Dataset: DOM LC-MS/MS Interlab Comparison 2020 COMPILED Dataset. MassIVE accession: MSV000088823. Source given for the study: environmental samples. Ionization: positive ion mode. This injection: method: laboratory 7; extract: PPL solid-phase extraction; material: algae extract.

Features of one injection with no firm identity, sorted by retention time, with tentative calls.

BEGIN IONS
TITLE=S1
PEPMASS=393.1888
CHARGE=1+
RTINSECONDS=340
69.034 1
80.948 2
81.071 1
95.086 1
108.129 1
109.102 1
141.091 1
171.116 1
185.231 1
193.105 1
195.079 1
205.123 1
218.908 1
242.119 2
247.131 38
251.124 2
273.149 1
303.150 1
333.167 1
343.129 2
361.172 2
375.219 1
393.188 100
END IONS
Losses from the precursor: C6H10O4 to 247.131. Candidate ion formulas, none certain: C19H30NaO7+ (49% of fragment height).

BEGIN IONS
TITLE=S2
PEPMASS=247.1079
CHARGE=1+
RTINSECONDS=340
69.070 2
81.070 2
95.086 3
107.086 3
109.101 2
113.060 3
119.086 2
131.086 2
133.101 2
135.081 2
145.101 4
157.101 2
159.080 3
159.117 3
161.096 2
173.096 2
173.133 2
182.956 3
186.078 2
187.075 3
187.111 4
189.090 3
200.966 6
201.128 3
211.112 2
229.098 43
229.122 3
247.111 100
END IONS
Losses from the precursor: H2O to 229.098. Candidate ion formulas, none certain: C13H15N2O3+ (59% of fragment height). The first would be C13H14N2O3 as [M+H]+. If C13H15N2O3+: main product ions: 229.098 C13H13N2O2+, 173.096 C12H13O+, 161.096 C11H13O+, 159.117 C12H15+, 159.080 C11H11O+, 157.101 C12H13+, 145.101 C11H13+, 135.081 C9H11O+, 133.101 C10H13+, 131.086 C10H11+, 119.086 C9H11+, 113.060 C6H9O2+, 107.086 C8H11+, 95.086 C7H11+, 81.070 C6H9+, 69.070 C5H9+.

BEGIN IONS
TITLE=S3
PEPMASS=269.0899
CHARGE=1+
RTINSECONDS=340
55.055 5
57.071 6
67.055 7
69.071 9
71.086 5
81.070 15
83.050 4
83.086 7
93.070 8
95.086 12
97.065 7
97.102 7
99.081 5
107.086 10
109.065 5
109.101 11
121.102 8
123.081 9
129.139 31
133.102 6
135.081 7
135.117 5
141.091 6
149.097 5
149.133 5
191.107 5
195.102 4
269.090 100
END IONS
C13H14N2NaO3+; most likely C13H14N2O3 as [M+Na]+. No structure assigned. This ion alone may not settle the call.
Peak assignments: 269.090: C13H14N2NaO3+ precursor | 195.102: C12H14NNa+• | 149.097: C10H13O+ | 135.081: C9H11O+ | 133.102: C10H13+ | 123.081: C8H11O+ | 121.102: C9H13+ | 109.065: C7H9O+ | 107.086: C8H11+ | 99.081: C6H11O+ | 97.065: C6H9O+ | 95.086: C7H11+ | 93.070: C7H9+ | 83.086: C6H11+ | 83.050: C5H7O+ | 81.070: C6H9+ | 71.086: C5H11+ | 69.071: C5H9+ | 67.055: C5H7+ | 57.071: C4H9+ | 55.055: C4H7+

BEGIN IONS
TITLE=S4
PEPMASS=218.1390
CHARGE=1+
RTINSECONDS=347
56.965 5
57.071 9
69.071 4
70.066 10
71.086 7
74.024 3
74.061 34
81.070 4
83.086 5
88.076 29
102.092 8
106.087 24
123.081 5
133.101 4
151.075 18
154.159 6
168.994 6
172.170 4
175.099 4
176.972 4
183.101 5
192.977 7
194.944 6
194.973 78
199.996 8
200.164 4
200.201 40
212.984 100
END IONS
Ion formula probably C10H20NO4+.

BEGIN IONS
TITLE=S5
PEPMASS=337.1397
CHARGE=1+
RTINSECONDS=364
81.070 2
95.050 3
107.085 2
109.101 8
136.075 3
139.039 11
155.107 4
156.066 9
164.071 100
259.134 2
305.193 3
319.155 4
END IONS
Low-mass fragments fit 156.066 C7H10NO3+, 139.039 C7H7O3+, 109.101 C8H13+.

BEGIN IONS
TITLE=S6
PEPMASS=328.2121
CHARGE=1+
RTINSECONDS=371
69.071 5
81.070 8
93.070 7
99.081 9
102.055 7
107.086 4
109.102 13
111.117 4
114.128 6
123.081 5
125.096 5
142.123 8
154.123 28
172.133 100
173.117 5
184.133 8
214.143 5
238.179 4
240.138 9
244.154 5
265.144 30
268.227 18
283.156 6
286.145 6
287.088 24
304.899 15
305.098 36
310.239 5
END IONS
Ion formula probably C17H30NO5+.
Peak assignments: 283.156: C15H23O5+ | 265.144: C15H21O4+ | 240.138: C16H18NO+ | 184.133: C10H18NO2+ | 173.117: C9H17O3+ | 172.133: C9H18NO2+ | 154.123: C9H16NO+ | 142.123: C8H16NO+ | 125.096: C8H13O+ | 123.081: C8H11O+ | 114.128: C7H16N+ | 111.117: C8H15+ | 109.102: C8H13+ | 107.086: C8H11+ | 102.055: C4H8NO2+ | 99.081: C6H11O+ | 93.070: C7H9+ | 81.070: C6H9+ | 69.071: C5H9+

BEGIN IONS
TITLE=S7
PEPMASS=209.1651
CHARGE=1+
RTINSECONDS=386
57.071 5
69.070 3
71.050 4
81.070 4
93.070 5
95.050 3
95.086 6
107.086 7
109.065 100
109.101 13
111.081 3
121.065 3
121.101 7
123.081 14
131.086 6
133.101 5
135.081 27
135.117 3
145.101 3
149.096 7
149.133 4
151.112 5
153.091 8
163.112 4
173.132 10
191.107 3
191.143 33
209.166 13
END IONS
Ion formula probably C12H21N2O+. This ion alone may not settle the call.
Peak assignments: 209.166: C12H21N2O+ precursor | 163.112: C11H15O+ | 151.112: C10H15O+ | 149.133: C11H17+ | 149.096: C10H13O+ | 135.081: C9H11O+ | 133.101: C10H13+ | 131.086: C10H11+ | 123.081: C8H11O+ | 121.101: C9H13+ | 109.101: C8H13+ | 109.065: C7H9O+ | 107.086: C8H11+ | 95.086: C7H11+ | 93.070: C7H9+ | 81.070: C6H9+ | 57.071: C4H9+

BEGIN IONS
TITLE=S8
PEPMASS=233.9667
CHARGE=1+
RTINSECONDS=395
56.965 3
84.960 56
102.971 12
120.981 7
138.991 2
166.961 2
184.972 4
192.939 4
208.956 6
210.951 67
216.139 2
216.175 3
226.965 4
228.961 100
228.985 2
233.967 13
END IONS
Reads as inorganic or metal-containing ion.

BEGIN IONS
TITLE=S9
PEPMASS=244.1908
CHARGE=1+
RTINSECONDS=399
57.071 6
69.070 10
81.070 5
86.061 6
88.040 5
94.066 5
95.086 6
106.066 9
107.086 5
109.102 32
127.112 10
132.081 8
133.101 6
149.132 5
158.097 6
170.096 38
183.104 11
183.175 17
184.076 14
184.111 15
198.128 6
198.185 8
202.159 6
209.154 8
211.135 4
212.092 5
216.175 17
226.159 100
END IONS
Ion formula probably C13H26NO3+.

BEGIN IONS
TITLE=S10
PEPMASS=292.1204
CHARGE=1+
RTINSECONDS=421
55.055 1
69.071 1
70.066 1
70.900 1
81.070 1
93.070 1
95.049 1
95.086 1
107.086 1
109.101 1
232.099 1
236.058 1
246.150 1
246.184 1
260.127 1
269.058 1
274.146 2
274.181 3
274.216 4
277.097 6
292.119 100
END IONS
Losses from the precursor: C4H8 to 236.058, C2H4O2 to 232.099. Low-mass fragments fit 109.101 C8H13+, 107.086 C8H11+, 95.086 C7H11+, 95.049 C6H7O+, 93.070 C7H9+, 81.070 C6H9+, 70.066 C4H8N+.

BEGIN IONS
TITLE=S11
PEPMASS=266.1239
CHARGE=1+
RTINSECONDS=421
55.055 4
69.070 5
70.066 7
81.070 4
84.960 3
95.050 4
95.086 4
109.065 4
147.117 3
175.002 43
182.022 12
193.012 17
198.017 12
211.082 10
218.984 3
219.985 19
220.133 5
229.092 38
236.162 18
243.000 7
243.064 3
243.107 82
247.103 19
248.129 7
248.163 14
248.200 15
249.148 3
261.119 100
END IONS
Low-mass fragments fit 70.066 C4H8N+, 69.070 C5H9+.

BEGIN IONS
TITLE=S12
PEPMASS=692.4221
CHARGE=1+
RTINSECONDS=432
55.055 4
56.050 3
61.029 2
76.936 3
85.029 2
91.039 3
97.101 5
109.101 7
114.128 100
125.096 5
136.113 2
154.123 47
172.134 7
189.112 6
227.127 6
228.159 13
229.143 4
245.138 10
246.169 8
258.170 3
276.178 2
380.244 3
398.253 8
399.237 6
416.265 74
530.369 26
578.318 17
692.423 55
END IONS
Losses from the precursor: C6H10O5 to 530.369. Low-mass fragments fit 172.134 C9H18NO2+, 154.123 C9H16NO+, 114.128 C7H16N+, 109.101 C8H13+.

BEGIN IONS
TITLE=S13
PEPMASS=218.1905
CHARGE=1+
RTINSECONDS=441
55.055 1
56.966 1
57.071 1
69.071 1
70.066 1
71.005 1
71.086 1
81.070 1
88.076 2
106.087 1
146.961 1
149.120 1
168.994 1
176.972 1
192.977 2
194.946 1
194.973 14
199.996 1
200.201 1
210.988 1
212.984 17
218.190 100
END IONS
Ion formula probably C15H24N+. This ion alone may not settle the call.

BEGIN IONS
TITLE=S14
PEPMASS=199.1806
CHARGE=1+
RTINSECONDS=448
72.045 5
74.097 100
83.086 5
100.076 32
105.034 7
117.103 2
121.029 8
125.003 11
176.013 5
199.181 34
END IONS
[M+H]+ of C11H22N2O; best candidate, uncertain: 3-cyclohexyl-1,1-diethylurea, CCN(CC)C(=O)NC1CCCCC1.
Ranked candidates for C11H22N2O [M+H]+: 3-cyclohexyl-1,1-diethylurea, CCN(CC)C(=O)NC1CCCCC1, p=0.50 | not listed, p=0.50
Peak assignments: 199.181: C11H23N2O+ precursor | 100.076: C5H10NO+ | 83.086: C6H11+ | 74.097: C4H12N+ | 72.045: C3H6NO+

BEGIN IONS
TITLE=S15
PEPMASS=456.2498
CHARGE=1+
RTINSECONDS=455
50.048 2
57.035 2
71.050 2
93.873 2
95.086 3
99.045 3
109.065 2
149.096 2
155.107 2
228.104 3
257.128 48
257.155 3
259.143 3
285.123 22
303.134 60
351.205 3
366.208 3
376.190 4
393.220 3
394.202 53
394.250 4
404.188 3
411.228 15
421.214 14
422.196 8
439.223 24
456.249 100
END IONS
Ion formula C25H34N3O5+; adduct and structure open.
Peak assignments: 456.249: C25H34N3O5+ precursor | 439.223: C25H31N2O5+ | 421.214: C25H29N2O4+ | 411.228: C24H31N2O4+ | 394.250: C24H32N3O2+ | 394.202: C24H28NO4+ | 393.220: C24H29N2O3+ | 366.208: C23H28NO3+ | 257.155: C17H21O2+ | 257.128: C15H17N2O2+ | 99.045: C5H7O2+ | 95.086: C7H11+

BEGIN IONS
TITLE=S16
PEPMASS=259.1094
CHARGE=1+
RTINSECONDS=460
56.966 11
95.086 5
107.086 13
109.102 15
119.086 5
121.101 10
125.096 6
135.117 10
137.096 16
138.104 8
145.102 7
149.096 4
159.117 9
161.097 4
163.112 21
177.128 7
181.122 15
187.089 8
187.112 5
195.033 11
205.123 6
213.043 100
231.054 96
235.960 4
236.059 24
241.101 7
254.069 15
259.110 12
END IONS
Low-mass fragments fit 163.112 C11H15O+, 159.117 C12H15+, 145.102 C11H13+, 137.096 C9H13O+, 135.117 C10H15+, 125.096 C8H13O+, 121.101 C9H13+, 109.102 C8H13+, 107.086 C8H11+, 95.086 C7H11+.

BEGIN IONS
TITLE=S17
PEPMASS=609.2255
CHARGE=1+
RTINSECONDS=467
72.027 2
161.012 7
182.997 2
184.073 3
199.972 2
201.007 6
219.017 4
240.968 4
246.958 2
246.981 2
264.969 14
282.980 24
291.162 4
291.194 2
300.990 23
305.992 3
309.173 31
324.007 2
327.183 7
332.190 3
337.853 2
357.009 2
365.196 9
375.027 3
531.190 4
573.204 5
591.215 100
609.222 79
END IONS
Candidate ion formulas, none certain: C23H37N4O15+ (91% of fragment height).

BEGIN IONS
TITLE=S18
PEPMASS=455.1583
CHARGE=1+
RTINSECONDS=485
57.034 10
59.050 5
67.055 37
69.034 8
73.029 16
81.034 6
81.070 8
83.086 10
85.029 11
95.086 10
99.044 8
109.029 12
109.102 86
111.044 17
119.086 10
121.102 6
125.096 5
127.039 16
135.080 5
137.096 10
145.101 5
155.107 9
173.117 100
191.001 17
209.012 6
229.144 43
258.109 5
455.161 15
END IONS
Low-mass fragments fit 173.117 C9H17O3+, 155.107 C9H15O2+, 137.096 C9H13O+, 127.039 C6H7O3+, 125.096 C8H13O+, 121.102 C9H13+, 119.086 C9H11+, 111.044 C6H7O2+, 109.102 C8H13+, 109.029 C6H5O2+, 99.044 C5H7O2+, 95.086 C7H11+, 85.029 C4H5O2+, 83.086 C6H11+, 81.070 C6H9+, 81.034 C5H5O+, 73.029 C3H5O2+, 69.034 C4H5O+. Candidate ion formulas, none certain: C18H31O11S+ (89% of fragment height).

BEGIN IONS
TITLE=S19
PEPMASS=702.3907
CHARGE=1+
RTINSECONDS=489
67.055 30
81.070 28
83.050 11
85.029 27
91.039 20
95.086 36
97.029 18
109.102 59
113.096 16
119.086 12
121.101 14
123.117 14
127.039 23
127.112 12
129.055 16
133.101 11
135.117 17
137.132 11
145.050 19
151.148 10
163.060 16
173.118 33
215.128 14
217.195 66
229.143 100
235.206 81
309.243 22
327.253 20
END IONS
Ion formula probably C31H60NO16+.
Peak assignments: 309.243: C19H33O3+ | 235.206: C16H27O+ | 229.143: C12H21O4+ | 217.195: C16H25+ | 215.128: C11H19O4+ | 173.118: C9H17O3+ | 163.060: C6H11O5+ | 151.148: C11H19+ | 145.050: C6H9O4+ | 137.132: C10H17+ | 135.117: C10H15+ | 133.101: C10H13+ | 129.055: C6H9O3+ | 127.112: C8H15O+ | 127.039: C6H7O3+ | 123.117: C9H15+ | 121.101: C9H13+ | 119.086: C9H11+ | 113.096: C7H13O+ | 109.102: C8H13+ | 97.029: C5H5O2+ | 95.086: C7H11+ | 91.039: C3H7O3+ | 85.029: C4H5O2+ | 83.050: C5H7O+ | 81.070: C6H9+ | 67.055: C5H7+
